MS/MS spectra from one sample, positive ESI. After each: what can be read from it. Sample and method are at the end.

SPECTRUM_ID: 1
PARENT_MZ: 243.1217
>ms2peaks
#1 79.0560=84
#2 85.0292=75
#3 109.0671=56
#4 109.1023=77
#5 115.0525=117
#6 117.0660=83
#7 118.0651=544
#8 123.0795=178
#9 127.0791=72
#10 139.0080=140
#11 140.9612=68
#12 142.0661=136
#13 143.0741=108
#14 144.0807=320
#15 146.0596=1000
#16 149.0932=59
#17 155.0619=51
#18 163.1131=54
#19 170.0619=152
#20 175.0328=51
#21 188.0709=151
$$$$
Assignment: Fragments with one fitting formula: 144.0807 C10H10N+, 118.0651 C8H8N+. Formula: undetermined. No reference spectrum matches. RT 1.4 min.

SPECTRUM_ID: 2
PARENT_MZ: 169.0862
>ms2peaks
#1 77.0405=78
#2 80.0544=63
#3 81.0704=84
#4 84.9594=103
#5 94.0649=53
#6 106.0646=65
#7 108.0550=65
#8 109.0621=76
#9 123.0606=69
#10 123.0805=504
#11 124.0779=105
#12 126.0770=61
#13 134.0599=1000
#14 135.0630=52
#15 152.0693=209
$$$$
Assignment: Best ion formula, uncertain: C9H13O3+. Some main peaks are unassigned, so the spectrum may be mixed. RT 0.4 min.

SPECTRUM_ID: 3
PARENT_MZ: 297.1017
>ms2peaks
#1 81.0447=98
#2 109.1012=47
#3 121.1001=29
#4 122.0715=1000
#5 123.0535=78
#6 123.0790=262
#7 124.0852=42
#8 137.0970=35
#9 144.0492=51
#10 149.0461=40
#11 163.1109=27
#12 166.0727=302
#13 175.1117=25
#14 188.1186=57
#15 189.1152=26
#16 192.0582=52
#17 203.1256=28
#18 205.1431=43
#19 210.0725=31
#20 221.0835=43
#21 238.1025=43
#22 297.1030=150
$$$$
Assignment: Fragments with one fitting formula: 122.0715 C6H8N3+, 81.0447 C4H5N2+. Formula: undetermined. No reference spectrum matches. RT 0.4 min.

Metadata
Source given for the study: food metagenome
Acquired on: maXis
Material: food and beverage
Method: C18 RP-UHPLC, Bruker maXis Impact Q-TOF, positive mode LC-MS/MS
Extract: ethanol
Data set: Global Foodomics dataset 3500
